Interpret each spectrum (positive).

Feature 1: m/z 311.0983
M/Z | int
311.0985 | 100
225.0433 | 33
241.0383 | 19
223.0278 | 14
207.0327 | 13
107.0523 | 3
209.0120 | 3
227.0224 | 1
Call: Likely siloxane background ion. Eluted at 497 s.

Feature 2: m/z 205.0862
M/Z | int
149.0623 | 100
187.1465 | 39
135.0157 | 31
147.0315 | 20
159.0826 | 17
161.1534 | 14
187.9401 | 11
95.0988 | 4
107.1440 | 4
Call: Best ion formula, uncertain: C12H13O3+. A better scan would help confirm this. Much of the strong signal is not assigned to this ion. Eluted at 453 s.

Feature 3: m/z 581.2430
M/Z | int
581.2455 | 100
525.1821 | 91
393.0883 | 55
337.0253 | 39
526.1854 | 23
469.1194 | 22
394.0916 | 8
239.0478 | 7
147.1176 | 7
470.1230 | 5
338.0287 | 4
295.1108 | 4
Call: Precursor loses C4H8 to 525.1821. Fragments with one fitting formula: 147.1176 C11H15+. Eluted at 466 s.

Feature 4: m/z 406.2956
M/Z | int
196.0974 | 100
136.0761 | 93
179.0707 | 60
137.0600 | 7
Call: Assigned ions: 196.0974 C10H14NO3+, 136.0761 C8H10NO+. Likely methyl 3-(4-hydroxyphenyl)-2-(tetradecanoylamino)propanoate, CCCCCCCCCCCCCC(=O)NC(Cc1ccc(O)cc1)C(=O)OC or a close isomer (C24H39NO4, [M+H]+). Eluted at 450 s.
Ranked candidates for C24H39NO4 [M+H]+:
- methyl 3-(4-hydroxyphenyl)-2-(tetradecanoylamino)propanoate, CCCCCCCCCCCCCC(=O)NC(Cc1ccc(O)cc1)C(=O)OC: 0.72
- CCCCCCC(CCCCCC)C(=O)NC(Cc1ccc(O)cc1)C(=O)OC: 0.04
- other: 0.24

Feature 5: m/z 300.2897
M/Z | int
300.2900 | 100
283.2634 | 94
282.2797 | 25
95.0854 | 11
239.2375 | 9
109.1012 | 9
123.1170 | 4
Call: Fragments: 283.2634 C18H35O2+, 282.2797 C18H36NO+, 239.2375 C16H31O+, 123.1170 C9H15+, 109.1012 C8H13+, 95.0854 C7H11+. Likely Palmitoylethanolamide, CCCCCCCCCCCCCCCC(=O)NCCO or a close isomer (C18H37NO2, [M+H]+). Class: Organonitrogen compounds. Eluted at 530 s.
Ranked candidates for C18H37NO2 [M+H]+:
- Palmitoylethanolamide, CCCCCCCCCCCCCCCC(=O)NCCO: 0.75
- 2-aminoethyl hexadecanoate, CCCCCCCCCCCCCCCC(=O)OCCN: 0.04
- other: 0.21

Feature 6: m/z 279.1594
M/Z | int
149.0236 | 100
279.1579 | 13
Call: Tentatively Dibutyl phthalate, CCCCOC(=O)c1ccccc1C(=O)OCCCC or a related isomer (C16H22O4, [M+H]+). Class: Benzene and substituted derivatives. Eluted at 518 s.
Ranked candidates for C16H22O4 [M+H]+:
- Dibutyl phthalate, CCCCOC(=O)c1ccccc1C(=O)OCCCC: 0.51
- Diisobutyl phthalate, CC(C)COC(=O)c1ccccc1C(=O)OCC(C)C: 0.07
- MEHP, CCCCC(CC)COC(=O)c1ccccc1C(=O)O: 0.05
- other: 0.37

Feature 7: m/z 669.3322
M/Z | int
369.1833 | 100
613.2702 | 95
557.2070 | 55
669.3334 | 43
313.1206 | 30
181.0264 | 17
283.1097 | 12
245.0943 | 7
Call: Formula candidates: C34H55O9P2+, score 0.29. Precursor loses C4H8 to 613.2702. Eluted at 492 s.

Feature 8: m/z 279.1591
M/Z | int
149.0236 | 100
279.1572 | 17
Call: Tentatively Dibutyl phthalate, CCCCOC(=O)c1ccccc1C(=O)OCCCC or a related isomer (C16H22O4, [M+H]+). Eluted at 508 s.
Ranked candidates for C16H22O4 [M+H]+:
- Dibutyl phthalate, CCCCOC(=O)c1ccccc1C(=O)OCCCC: 0.51
- Diisobutyl phthalate, CC(C)COC(=O)c1ccccc1C(=O)OCC(C)C: 0.07
- MEHP, CCCCC(CC)COC(=O)c1ccccc1C(=O)O: 0.05
- other: 0.37

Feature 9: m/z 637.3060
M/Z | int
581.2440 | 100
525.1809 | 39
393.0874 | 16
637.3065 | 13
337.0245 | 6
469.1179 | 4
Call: Best ion formula, uncertain: C33H51O8P2+. Another ion of the same compound would help confirm this. Eluted at 481 s.

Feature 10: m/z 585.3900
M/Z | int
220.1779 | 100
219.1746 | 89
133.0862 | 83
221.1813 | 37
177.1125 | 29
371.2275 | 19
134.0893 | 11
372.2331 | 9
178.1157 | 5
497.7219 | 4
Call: Formula candidates: C34H53N2O6+, score 0.25. Fragments with one fitting formula: 133.0862 C6H13O3+. Often a marker: 133.0862 (polyethylene glycol unit); isomers are possible. Eluted at 490 s.

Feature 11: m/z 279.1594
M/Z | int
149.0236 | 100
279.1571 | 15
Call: Likely Dibutyl phthalate, CCCCOC(=O)c1ccccc1C(=O)OCCCC or a close isomer (C16H22O4, [M+H]+). Eluted at 457 s.
Ranked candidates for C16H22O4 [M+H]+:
- Dibutyl phthalate, CCCCOC(=O)c1ccccc1C(=O)OCCCC: 0.79
- Diisobutyl phthalate, CC(C)COC(=O)c1ccccc1C(=O)OCC(C)C: 0.04
- MEHP, CCCCC(CC)COC(=O)c1ccccc1C(=O)O: 0.03
- Octyl hydrogen phthalate, CCCCCCCCOC(=O)c1ccccc1C(=O)O: 0.03
- other: 0.11

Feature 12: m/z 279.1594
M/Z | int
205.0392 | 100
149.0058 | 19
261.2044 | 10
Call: The ion is C16H23O4+. A better scan would help confirm this. Much of the strong signal is not assigned to this ion. Eluted at 457 s.

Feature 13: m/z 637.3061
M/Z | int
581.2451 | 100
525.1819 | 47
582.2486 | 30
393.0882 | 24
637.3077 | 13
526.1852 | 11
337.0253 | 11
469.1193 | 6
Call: Fragments: 581.2451 C29H43O8P2+, 525.1819 C25H35O8P2+. Best ion formula, uncertain: C33H51O8P2+. Eluted at 463 s.
Ranked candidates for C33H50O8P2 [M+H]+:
- CC(C)(C)c1ccc(OP2(=O)OCC3(CO2)COP(=O)(Oc2ccc(C(C)(C)C)cc2C(C)(C)C)OC3)c(C(C)(C)C)c1: 0.47
- other: 0.53

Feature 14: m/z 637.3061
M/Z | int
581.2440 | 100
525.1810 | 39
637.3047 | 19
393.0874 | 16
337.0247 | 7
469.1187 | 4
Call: Formula candidates: C27H50NaO15+, score 0.29. Precursor loses C4H8 to 581.2440. Eluted at 505 s.

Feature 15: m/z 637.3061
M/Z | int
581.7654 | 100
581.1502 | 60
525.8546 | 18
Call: Best ion formula, uncertain: C33H51O8P2+. Another ion of the same compound would help confirm this. Much of the strong signal is not assigned to this ion. Eluted at 463 s.

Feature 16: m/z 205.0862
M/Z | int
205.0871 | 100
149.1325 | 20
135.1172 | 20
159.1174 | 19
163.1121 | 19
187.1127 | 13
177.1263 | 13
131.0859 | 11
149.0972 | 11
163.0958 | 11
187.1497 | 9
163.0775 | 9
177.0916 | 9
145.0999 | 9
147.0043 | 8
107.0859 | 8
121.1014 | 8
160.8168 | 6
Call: Best ion formula, uncertain: C12H13O3+. A better scan would help confirm this. Eluted at 441 s.

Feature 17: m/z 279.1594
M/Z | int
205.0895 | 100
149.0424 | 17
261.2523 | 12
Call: The ion is C16H23O4+. A better scan would help confirm this. Much of the strong signal is not assigned to this ion. Eluted at 519 s.

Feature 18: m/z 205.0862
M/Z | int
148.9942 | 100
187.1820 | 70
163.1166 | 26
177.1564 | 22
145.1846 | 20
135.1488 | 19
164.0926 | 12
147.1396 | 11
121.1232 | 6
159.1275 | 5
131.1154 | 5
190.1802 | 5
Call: Best ion formula, uncertain: C12H13O3+. A better scan would help confirm this. Much of the strong signal is not assigned to this ion. Eluted at 441 s.

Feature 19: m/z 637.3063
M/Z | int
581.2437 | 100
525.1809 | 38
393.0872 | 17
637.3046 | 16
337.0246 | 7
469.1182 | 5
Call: Formula candidates: C29H49O15+, score 0.71. The first would be C29H48O15 as [M+H]+. Under C29H49O15+: main product ions: 581.2437 C25H41O15+, 525.1809 C21H33O15+, 393.0872 C11H21O15+. Precursor loses C4H8 to 581.2437. Eluted at 513 s.

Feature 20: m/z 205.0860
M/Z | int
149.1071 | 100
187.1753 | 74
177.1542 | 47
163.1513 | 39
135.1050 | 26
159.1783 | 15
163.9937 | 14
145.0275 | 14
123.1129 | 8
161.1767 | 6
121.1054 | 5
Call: Best ion formula, uncertain: C12H13O3+. A better scan would help confirm this. Much of the strong signal is not assigned to this ion. Eluted at 521 s.

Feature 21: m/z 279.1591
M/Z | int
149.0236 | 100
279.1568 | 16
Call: Likely formula C16H22O4 ([M+H]+, ion C16H23O4+). A better scan would help confirm this. Eluted at 529 s.
Ranked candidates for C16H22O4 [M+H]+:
- Dibutyl phthalate, CCCCOC(=O)c1ccccc1C(=O)OCCCC: 0.32
- Octyl hydrogen phthalate, CCCCCCCCOC(=O)c1ccccc1C(=O)O: 0.06
- Diisobutyl phthalate, CC(C)COC(=O)c1ccccc1C(=O)OCC(C)C: 0.04
- other: 0.58

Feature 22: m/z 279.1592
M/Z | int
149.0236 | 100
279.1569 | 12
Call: Tentatively Dibutyl phthalate, CCCCOC(=O)c1ccccc1C(=O)OCCCC or a related isomer (C16H22O4, [M+H]+). Class: Benzene and substituted derivatives. A better scan would help confirm this. Eluted at 449 s.
Ranked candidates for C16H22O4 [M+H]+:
- Dibutyl phthalate, CCCCOC(=O)c1ccccc1C(=O)OCCCC: 0.61
- Diisobutyl phthalate, CC(C)COC(=O)c1ccccc1C(=O)OCC(C)C: 0.05
- other: 0.34

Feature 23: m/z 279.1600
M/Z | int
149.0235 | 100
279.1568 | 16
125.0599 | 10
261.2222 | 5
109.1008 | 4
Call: Fragments: 149.0235 C8H5O3+, 125.0599 C7H9O2+, 109.1008 C8H13+. Tentatively Dibutyl phthalate, CCCCOC(=O)c1ccccc1C(=O)OCCCC or a related isomer (C16H22O4, [M+H]+). Class: Benzene and substituted derivatives. Eluted at 500 s.
Ranked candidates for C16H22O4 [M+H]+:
- Dibutyl phthalate, CCCCOC(=O)c1ccccc1C(=O)OCCCC: 0.50
- Diisobutyl phthalate, CC(C)COC(=O)c1ccccc1C(=O)OCC(C)C: 0.07
- MEHP, CCCCC(CC)COC(=O)c1ccccc1C(=O)O: 0.05
- other: 0.38

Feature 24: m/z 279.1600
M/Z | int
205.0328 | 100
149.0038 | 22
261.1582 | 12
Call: Best ion formula, uncertain: C16H23O4+. A better scan would help confirm this. Much of the strong signal is not assigned to this ion. Eluted at 500 s.

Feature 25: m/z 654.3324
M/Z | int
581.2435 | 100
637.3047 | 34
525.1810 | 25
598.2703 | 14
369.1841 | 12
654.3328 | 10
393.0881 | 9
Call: Assigned ions: 637.3047 C33H51O8P2+, 598.2703 C29H46NO8P2+, 581.2435 C29H43O8P2+, 525.1810 C25H35O8P2+, 393.0881 C15H23O8P2+, 369.1841 C19H30O5P+. Best ion formula, uncertain: C33H54NO8P2+. Eluted at 465 s.
Ranked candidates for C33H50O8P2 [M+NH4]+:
- CC(C)(C)c1ccc(OP2(=O)OCC3(CO2)COP(=O)(Oc2ccc(C(C)(C)C)cc2C(C)(C)C)OC3)c(C(C)(C)C)c1: 0.33
- other: 0.67

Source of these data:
Mass spectrometer: LTQ Velos ETD
Method: LC-MS/MS lipidomics, positive mode
Run type: pooled QC
Project: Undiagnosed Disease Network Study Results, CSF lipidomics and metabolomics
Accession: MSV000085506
